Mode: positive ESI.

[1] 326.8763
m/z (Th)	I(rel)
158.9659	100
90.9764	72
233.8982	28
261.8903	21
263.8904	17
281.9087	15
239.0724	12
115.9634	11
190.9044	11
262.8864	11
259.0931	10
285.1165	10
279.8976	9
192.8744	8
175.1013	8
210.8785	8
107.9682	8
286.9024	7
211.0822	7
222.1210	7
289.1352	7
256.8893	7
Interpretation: Likely inorganic or metal-containing ion. This scan alone may not settle the call. Confidence 0.78. Observed at 13.5 min.

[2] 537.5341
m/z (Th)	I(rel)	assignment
282.2788	100	C18H36NO+
537.5344	40	C34H69N2O2+ (precursor)
299.3050	24	C18H39N2O+
283.2831	18
281.2935	9	C18H37N2+
300.3091	5
Interpretation: Tentatively N-[2-(hexadecanoylamino)ethyl]hexadecanamide, CCCCCCCCCCCCCCCC(=O)NCCNC(=O)CCCCCCCCCCCCCCC or a related isomer (C34H68N2O2, [M+H]+). Likely class: Fatty Acyls. This scan alone may not settle the call. Confidence 0.60. Observed at 14.2 min.
Possible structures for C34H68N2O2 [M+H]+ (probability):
- N-[2-(hexadecanoylamino)ethyl]hexadecanamide, CCCCCCCCCCCCCCCC(=O)NCCNC(=O)CCCCCCCCCCCCCCC (60%)
- none of these (40%)

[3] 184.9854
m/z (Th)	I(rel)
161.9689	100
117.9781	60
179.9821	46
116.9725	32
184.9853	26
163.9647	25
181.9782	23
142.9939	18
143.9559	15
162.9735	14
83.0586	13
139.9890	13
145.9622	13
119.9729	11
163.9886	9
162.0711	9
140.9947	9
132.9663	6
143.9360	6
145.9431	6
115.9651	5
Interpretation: Likely inorganic or metal-containing ion. Confidence 0.80. Observed at 14.0 min.

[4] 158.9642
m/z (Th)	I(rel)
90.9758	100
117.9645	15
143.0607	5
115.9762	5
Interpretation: Probably not a sample metabolite as such: salt cluster ion, C2H2O4Na3+. This scan alone may not settle the call. Confidence 0.95. Observed at 13.8 min.

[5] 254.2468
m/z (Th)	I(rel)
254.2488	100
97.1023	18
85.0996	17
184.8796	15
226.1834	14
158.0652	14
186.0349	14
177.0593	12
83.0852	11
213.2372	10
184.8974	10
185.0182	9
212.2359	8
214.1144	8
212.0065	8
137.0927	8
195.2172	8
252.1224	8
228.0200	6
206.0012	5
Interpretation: Tentative composition C16H32NO+. This scan alone may not settle the call. Observed at 13.9 min.

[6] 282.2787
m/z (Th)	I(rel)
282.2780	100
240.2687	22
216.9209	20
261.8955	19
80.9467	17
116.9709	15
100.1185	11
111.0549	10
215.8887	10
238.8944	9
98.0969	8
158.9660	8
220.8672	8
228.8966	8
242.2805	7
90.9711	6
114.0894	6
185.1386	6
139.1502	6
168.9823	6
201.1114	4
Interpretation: Tentative composition C18H36NO+. Observed at 14.2 min.

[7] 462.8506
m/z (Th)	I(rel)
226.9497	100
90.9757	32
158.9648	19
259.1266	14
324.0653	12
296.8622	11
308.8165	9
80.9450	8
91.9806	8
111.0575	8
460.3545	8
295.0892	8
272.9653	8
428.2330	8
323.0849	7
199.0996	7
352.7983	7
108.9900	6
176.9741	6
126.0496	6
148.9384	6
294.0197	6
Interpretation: Likely inorganic or metal-containing ion. This scan alone may not settle the call. Confidence 0.72. Observed at 14.1 min.

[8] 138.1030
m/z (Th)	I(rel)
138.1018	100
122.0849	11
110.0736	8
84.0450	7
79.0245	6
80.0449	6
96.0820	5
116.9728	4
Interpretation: Tentative composition C7H12N3+. This scan alone may not settle the call. Observed at 14.0 min.

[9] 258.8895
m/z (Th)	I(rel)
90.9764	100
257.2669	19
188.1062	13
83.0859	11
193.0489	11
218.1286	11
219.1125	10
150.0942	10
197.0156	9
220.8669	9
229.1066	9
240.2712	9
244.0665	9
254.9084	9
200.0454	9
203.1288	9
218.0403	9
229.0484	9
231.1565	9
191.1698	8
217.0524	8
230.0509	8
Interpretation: Likely inorganic or metal-containing ion. This scan alone may not settle the call. Confidence 0.77. Observed at 13.7 min.

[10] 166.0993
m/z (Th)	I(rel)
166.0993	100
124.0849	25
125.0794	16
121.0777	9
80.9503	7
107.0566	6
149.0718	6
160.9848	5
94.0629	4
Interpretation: Losses from the precursor: NH3 to 149.0718, CH3NO to 121.0777. Observed at 13.4 min.

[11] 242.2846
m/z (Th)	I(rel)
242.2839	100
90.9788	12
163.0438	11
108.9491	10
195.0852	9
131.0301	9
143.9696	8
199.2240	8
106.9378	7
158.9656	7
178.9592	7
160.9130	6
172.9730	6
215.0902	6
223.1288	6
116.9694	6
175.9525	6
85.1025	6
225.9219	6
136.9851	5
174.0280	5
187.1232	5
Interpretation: Tentative composition C16H36N+. Observed at 13.9 min.

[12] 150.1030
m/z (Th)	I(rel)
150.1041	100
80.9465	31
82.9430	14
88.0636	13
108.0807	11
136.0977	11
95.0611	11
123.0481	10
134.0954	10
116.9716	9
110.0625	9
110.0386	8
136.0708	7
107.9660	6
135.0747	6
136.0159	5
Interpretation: Fragments with one fitting formula: 108.0807 C7H10N+, 95.0611 C5H7N2+. Observed at 13.7 min.

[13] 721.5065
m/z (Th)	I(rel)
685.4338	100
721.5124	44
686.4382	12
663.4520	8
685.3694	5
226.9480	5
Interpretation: Tentative composition C44H70N2O4P+. This ion alone may not settle the call. Much of the strong signal is not assigned to this ion. Observed at 14.3 min.

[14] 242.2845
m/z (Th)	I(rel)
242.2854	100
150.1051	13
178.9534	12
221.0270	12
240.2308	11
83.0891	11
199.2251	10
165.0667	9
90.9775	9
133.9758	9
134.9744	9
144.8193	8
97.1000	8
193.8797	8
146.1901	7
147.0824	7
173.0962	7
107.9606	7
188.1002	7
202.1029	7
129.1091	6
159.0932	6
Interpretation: Tentative composition C16H36N+. Observed at 13.2 min.

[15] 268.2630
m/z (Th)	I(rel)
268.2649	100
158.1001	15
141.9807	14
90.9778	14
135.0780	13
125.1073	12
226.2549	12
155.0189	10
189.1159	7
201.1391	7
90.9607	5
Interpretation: Tentative composition C17H34NO+. This scan alone may not settle the call. Observed at 14.2 min.

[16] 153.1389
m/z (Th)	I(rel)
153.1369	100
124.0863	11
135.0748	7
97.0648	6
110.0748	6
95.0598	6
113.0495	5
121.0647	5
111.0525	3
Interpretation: Tentative composition C9H17N2+. This scan alone may not settle the call. Observed at 14.2 min.

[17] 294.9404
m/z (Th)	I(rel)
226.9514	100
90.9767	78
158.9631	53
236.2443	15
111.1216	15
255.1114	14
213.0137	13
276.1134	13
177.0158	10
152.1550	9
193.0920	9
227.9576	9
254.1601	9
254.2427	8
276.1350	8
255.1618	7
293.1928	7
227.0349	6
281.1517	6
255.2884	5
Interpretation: Likely inorganic or metal-containing ion. Confidence 0.80. Observed at 13.9 min.

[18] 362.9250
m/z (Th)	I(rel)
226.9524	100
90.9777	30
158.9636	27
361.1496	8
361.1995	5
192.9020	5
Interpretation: Likely inorganic or metal-containing ion. Confidence 0.80. Observed at 14.2 min.

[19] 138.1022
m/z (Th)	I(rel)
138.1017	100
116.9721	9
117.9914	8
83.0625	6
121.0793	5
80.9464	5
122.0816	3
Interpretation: Tentative composition C7H12N3+. Observed at 13.3 min.

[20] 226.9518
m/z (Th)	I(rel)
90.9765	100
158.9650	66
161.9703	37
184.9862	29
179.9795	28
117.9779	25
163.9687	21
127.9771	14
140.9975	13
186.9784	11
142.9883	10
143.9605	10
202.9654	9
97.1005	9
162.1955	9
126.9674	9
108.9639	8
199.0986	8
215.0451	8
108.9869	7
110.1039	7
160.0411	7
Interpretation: Likely inorganic or metal-containing ion. This scan alone may not settle the call. Confidence 0.78. Observed at 13.6 min.

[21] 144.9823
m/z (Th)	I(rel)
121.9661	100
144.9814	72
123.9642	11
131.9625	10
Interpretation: Likely inorganic or metal-containing ion. Confidence 0.80. Observed at 13.7 min.

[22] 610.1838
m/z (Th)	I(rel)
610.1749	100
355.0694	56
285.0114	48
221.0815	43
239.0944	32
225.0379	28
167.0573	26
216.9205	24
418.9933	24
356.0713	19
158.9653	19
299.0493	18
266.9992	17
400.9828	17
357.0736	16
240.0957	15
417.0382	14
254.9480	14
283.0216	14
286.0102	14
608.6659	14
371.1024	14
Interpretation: Likely siloxane background ion. This scan alone may not settle the call. Confidence 0.93. Observed at 14.1 min.

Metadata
Organism: Citrus sinensis
Acquired on: maXis 4G
Preparation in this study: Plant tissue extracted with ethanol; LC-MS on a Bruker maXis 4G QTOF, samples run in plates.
Health: Sick
Genotype: rootstock: Swingle
Hlb disease rating: 3
Strain: Hamlin
Material: Roots
Project: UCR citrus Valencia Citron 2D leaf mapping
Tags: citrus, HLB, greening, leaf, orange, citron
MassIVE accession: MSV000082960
